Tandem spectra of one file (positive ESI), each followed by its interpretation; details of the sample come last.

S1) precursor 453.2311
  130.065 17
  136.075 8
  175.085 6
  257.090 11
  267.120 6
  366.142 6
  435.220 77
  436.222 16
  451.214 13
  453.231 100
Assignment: Best ion formula, uncertain: C19H34N4NaO7+. This ion alone may not settle the call. Confidence 0.50. It comes off at 3.4 min.
Peak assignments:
  453.231 C19H34N4NaO7+ precursor
  435.220 C19H32N4NaO6+
  257.090 C9H13N4O5+
  136.075 C8H10NO+
  130.065 C9H8N+

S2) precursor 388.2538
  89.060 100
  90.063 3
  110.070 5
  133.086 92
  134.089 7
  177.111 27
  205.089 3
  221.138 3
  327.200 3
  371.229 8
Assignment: [M+NH4]+ of C16H34O9, probably Octaethylene glycol, OCCOCCOCCOCCOCCOCCOCCOCCO. Confidence 0.87. It comes off at 3.3 min.
Peak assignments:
  371.229 C16H35O9+
  177.111 C8H17O4+ from *CCOCCOCCOCCO
  133.086 C6H13O3+ from *CCOCCOCCO
  89.060 C4H9O2+ from *CCOCCO
Possible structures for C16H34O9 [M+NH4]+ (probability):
  Octaethylene glycol, OCCOCCOCCOCCOCCOCCOCCOCCO 0.87
  other 0.13

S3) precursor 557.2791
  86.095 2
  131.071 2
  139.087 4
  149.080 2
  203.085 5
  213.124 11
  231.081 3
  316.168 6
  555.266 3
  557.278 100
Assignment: Low-mass fragments fit 86.095 C5H12N+. It comes off at 3.2 min.

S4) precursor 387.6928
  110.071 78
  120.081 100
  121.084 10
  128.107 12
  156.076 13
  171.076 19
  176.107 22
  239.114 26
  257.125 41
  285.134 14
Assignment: Low-mass fragments fit 120.081 C8H10N+. It comes off at 3.0 min.

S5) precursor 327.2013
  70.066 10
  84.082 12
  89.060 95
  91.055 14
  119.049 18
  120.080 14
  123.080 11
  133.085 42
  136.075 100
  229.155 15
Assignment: Low-mass fragments fit 89.060 C4H9O2+, 84.082 C5H10N+, 70.066 C4H8N+. Formula candidates: C15H27N4O4+ (score 0.13, explains 85%). It comes off at 3.1 min.

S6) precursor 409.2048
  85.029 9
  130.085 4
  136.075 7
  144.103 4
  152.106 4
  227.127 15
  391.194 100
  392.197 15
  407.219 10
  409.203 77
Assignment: Ion C19H29N4O6+, likely [M+H]+ of C19H28N4O6; structure open. A better scan would help confirm this. Confidence 0.74. It comes off at 3.2 min.
Peak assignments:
  409.203 C19H29N4O6+ precursor
  391.194 C19H27N4O5+
  152.106 C9H14NO+
  136.075 C8H10NO+
  130.085 C6H12NO2+
  85.029 C4H5O2+

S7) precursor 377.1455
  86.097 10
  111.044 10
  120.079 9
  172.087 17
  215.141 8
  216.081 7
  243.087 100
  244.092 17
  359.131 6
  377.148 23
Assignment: [M+H]+ of C17H20N4O6, probably Riboflavin, Cc1cc2nc3c(=O)[nH]c(=O)nc-3n(CC(O)C(O)C(O)CO)c2cc1C. Confidence 0.86. It comes off at 3.3 min.
Peak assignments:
  377.148 C17H21N4O6+ precursor
  359.131 C17H19N4O5+
  216.081 C16H10N+
  172.087 C10H10N3+
  120.079 C8H10N+
  111.044 C6H7O2+
  86.097 C5H12N+
Possible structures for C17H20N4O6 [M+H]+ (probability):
  Riboflavin, Cc1cc2nc3c(=O)[nH]c(=O)nc-3n(CC(O)C(O)C(O)CO)c2cc1C 0.86
  other 0.14

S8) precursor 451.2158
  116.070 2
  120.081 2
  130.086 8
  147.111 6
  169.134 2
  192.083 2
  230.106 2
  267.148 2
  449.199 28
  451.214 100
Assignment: Low-mass fragments fit 120.081 C8H10N+, 116.070 C5H10NO2+. It comes off at 2.9 min.

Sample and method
Organism or sample type: Homo sapiens
MS platform: maXis
This injection: method: C18 RP-UHPLC, positive ESI, Bruker maXis Impact HD; material: feces (swab extract); extract: 90% ethanol, resuspended in 50% methanol
Project: feeding study
Repository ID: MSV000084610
